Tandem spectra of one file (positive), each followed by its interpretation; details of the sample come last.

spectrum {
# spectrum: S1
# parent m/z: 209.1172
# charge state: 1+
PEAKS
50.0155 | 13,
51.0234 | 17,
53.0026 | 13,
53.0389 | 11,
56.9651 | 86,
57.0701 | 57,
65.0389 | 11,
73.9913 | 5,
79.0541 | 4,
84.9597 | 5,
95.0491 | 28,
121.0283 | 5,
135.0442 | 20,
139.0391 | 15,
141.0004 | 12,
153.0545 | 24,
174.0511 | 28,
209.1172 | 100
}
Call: Ion formula probably C12H17O3+. (p = 0.82). It comes off at 10.5 min.
Assigned peaks: m/z 50.0155 C4H2+• | m/z 51.0234 C4H3+ (loss of C8H14O3) | m/z 53.0026 C3HO+ (loss of C9H16O2) | m/z 53.0389 C4H5+ (loss of C8H12O3) | m/z 57.0701 C4H9+ (loss of C8H8O3) | m/z 65.0389 C5H5+ (loss of C7H12O3) | m/z 79.0541 C6H7+ (loss of C6H10O3) | m/z 95.0491 C6H7O+ (loss of C6H10O2) | m/z 121.0283 C7H5O2+ (loss of C5H12O) | m/z 135.0442 C8H7O2+ (loss of C4H10O) | m/z 139.0391 C7H7O3+ (loss of C5H10) | m/z 153.0545 C8H9O3+ (loss of C4H8) | m/z 209.1172 precursor

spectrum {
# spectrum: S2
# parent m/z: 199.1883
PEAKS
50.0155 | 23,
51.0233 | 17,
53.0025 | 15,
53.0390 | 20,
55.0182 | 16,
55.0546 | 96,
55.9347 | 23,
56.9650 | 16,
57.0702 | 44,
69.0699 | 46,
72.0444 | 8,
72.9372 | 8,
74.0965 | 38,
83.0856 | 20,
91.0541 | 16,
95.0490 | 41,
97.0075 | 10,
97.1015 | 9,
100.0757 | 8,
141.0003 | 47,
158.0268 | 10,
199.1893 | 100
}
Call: Ion C12H24NO+, likely [M+H]+ of C12H23NO; structure open. What was isolated is the M+1 isotope of that ion. (p = 0.92). It comes off at 10.6 min.

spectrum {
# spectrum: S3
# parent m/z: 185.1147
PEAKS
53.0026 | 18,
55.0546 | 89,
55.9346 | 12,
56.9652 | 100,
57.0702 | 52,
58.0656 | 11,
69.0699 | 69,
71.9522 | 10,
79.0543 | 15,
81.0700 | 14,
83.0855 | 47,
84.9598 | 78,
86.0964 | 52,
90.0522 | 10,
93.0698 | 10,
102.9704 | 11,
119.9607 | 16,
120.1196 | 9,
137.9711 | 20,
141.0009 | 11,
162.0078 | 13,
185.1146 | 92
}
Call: Low-mass fragments fit 57.0702 C4H9+. It comes off at 10.5 min.

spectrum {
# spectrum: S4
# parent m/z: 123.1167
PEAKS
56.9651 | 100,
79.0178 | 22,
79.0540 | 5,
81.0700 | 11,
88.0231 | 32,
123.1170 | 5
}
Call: Ion formula probably C9H15+. The call may need more than this one scan. Much of the strong signal is not assigned to this ion. It comes off at 10.5 min.

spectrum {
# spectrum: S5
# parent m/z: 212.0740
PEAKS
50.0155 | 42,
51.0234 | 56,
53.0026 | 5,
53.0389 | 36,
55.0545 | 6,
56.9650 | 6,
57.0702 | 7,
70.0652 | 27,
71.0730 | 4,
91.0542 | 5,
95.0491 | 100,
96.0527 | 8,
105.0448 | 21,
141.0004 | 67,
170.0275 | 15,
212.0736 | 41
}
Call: Ion formula probably C10H14NO2S+. (p = 0.54). It comes off at 10.5 min.
Structure candidates for C10H13NO2S [M+H]+, most likely first: 0.44 1-(benzenesulfonyl)pyrrolidine, O=S(=O)(c1ccccc1)N1CCCC1 | 0.56 none of these
Assigned peaks: m/z 50.0155 C4H2+• | m/z 51.0234 C4H3+ (loss of C6H11NO2S) | m/z 53.0026 C3HO+ (loss of C7H13NOS) | m/z 53.0389 C4H5+ (loss of C6H9NO2S) | m/z 55.0545 C4H7+ (loss of C6H7NO2S) | m/z 57.0702 C4H9+ (loss of C6H5NO2S) | m/z 70.0652 C4H8N+ (loss of C6H6O2S) | m/z 91.0542 C7H7+ (loss of C3H7NO2S) | m/z 95.0491 C6H7O+ (loss of C4H7NOS) | m/z 141.0004 C6H5O2S+ (loss of C4H9N) | m/z 170.0275 C7H8NO2S+ (loss of C3H6) | m/z 212.0736 precursor

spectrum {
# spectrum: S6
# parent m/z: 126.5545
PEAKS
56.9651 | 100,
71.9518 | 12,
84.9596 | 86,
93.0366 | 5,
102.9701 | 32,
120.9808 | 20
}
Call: Likely inorganic or metal-containing ion. (p = 0.80). It comes off at 10.6 min.

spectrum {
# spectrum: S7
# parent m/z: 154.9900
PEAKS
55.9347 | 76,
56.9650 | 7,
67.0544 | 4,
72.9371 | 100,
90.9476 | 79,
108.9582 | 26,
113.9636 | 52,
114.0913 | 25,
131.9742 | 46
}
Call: Likely inorganic or metal-containing ion. (p = 0.80). It comes off at 10.6 min.

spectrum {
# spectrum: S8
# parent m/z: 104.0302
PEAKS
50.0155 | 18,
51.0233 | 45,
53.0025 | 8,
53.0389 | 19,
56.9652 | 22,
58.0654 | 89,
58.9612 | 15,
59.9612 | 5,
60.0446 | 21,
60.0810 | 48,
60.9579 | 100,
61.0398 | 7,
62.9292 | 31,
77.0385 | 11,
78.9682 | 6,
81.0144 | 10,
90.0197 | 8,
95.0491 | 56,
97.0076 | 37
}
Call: No annotation. It comes off at 10.5 min.

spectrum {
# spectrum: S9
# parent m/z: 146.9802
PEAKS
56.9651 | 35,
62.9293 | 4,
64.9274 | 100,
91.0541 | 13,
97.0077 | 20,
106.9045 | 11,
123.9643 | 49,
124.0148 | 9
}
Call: Likely inorganic or metal-containing ion. (p = 0.80). It comes off at 10.6 min.

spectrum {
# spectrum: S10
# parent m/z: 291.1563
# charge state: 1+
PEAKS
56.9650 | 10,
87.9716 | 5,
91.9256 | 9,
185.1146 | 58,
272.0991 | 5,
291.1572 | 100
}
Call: Ion formula probably C15H24NaO4+. A better scan would help confirm this. (p = 0.82). It comes off at 10.6 min.
Assigned peaks: m/z 185.1146 C8H18NaO3+ (loss of C7H6O) | m/z 291.1572 precursor

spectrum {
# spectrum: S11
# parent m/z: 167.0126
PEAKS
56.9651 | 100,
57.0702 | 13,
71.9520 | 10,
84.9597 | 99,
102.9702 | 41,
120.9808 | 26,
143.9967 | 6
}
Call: Likely inorganic or metal-containing ion. (p = 0.80). It comes off at 10.5 min.

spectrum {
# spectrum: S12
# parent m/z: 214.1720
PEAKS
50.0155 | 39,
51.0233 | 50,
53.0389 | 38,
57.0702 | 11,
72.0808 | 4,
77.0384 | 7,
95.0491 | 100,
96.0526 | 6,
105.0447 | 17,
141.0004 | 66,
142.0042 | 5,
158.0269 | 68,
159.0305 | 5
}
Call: No annotation. It comes off at 10.6 min.

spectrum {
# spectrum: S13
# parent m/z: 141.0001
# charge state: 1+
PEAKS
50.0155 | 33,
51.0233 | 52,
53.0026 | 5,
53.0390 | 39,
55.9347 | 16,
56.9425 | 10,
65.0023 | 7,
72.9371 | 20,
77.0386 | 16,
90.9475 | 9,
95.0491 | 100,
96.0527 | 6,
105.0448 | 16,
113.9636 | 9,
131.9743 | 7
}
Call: The ion is C6H5O2S+. Much of the strong signal is not assigned to this ion. It comes off at 10.6 min.

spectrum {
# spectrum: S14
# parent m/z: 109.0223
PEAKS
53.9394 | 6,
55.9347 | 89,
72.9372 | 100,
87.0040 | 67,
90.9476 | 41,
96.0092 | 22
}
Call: Likely inorganic or metal-containing ion. (p = 0.80). It comes off at 10.5 min.

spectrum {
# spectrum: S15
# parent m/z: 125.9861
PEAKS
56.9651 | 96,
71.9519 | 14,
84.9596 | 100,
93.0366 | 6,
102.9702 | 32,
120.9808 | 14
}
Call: Likely inorganic or metal-containing ion. (p = 0.80). It comes off at 10.6 min.

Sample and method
Organism or sample type: Homo sapiens
Mass spectrometer: Q Exactive
Study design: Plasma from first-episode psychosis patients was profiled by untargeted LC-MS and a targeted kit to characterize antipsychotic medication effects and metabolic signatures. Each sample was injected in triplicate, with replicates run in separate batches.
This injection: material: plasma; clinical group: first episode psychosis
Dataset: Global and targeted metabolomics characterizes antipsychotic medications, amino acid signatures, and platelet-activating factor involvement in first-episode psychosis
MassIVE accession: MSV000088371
